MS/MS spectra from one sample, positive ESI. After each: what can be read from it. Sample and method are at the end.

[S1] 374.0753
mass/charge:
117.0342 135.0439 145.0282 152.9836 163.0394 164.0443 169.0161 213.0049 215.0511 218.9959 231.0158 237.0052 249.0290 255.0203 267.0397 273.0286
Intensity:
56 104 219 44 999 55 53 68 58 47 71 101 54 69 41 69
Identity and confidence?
Candidate ion formulas, none certain: C13H17N3O8P+ (score 0.10, explains 96%). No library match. tR 2.1 min.

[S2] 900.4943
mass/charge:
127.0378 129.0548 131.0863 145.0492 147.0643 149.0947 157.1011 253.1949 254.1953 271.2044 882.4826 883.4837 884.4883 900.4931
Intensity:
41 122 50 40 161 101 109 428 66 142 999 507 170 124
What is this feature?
Tentatively CC1CNC2(OC3CC4C5CC=C6CC(OC7OC(CO)C(O)C(OC8OC(CO)C(O)C(O)C8O)C7OC7OC(C)C(O)C(O)C7O)CCC6(C)C5CCC4(C)C3C2C)C(O)C1 or a related isomer (C45H73NO17, [M+H]+). tR 2.8 min.
Fragment ions: 127.0378 C6H7O3+; 129.0548 C6H9O3+; 131.0863 C10H11+; 145.0492 C6H9O4+; 147.0643 C6H11O4+; 149.0947 C10H13O+; 157.1011 C12H13+; 253.1949 C19H25+; 271.2044 C19H27O+; 882.4826 C45H72NO16+ loss of H2O; 900.4931 precursor

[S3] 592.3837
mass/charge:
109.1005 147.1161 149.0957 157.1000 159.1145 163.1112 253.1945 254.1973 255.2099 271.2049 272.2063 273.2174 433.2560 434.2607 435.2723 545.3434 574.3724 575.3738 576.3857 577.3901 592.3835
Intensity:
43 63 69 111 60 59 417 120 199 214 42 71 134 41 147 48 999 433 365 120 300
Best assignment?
C33H54NO8+; most likely C33H53NO8 as [M+H]+. No structure assigned. Likely class: Steroids and steroid derivatives. tR 2.8 min.
Fragment ions: 109.1005 C8H13+; 147.1161 C11H15+; 149.0957 C10H13O+; 157.1000 C12H13+; 163.1112 C11H15O+; 253.1945 C19H25+; 255.2099 C19H27+; 271.2049 C19H27O+; 433.2560 C25H37O6+; 435.2723 C25H39O6+; 545.3434 C32H49O7+ loss of CH5NO; 574.3724 C33H52NO7+ loss of H2O; 592.3835 precursor

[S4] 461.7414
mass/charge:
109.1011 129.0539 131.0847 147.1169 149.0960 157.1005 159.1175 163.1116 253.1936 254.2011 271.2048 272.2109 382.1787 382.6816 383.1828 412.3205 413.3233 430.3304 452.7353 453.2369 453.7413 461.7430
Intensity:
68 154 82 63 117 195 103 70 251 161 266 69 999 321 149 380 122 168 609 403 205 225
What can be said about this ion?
Low-mass fragments fit 159.1175 C12H15+, 147.1169 C11H15+, 109.1011 C8H13+. No formula scored well. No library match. tR 2.8 min.

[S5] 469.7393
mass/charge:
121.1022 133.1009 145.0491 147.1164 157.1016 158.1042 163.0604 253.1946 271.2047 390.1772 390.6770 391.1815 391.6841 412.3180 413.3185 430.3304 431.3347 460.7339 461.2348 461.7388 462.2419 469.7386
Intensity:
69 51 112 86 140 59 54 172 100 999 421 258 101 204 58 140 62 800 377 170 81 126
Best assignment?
Low-mass fragments fit 157.1016 C12H13+, 147.1164 C11H15+, 133.1009 C10H13+, 121.1022 C9H13+. No formula scored well. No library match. tR 2.8 min.

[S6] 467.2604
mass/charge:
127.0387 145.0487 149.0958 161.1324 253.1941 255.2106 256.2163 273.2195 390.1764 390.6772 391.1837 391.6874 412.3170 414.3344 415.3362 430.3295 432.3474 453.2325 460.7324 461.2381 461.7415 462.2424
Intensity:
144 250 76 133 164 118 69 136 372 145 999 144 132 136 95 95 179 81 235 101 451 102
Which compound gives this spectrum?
Low-mass fragments fit 161.1324 C12H17+. No formula scored well. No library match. tR 2.9 min.

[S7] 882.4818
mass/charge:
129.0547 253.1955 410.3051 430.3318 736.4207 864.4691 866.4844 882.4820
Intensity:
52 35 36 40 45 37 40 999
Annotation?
Tentative composition C45H72NO16+. tR 3.0 min.
Fragment ions: 129.0547 C6H9O3+; 253.1955 C19H25+; 410.3051 C27H40NO2+; 430.3318 C27H44NO3+; 736.4207 C39H62NO12+; 864.4691 C45H70NO15+ loss of H2O; 882.4820 precursor

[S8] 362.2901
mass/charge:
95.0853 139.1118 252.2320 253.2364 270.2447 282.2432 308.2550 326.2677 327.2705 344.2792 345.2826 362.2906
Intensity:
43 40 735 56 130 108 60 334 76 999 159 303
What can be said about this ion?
C19H40NO5+; most likely C19H39NO5 as [M+H]+. No structure assigned. tR 3.2 min.
Fragment ions: 95.0853 C7H11+; 139.1118 C9H15O+; 252.2320 C16H30NO+; 270.2447 C16H32NO2+ loss of C3H8O3; 282.2432 C17H32NO2+ loss of C2H8O3; 326.2677 C19H36NO3+ loss of 2 H2O; 344.2792 C19H38NO4+ loss of H2O; 362.2906 precursor

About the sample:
Organism or sample type: Solanum umbelliferum
Mass spectrometer: maXis
Material: stem
Method: maXis QTOF, C18, positive mode
Title: 3D Nightshade MaXis
MassIVE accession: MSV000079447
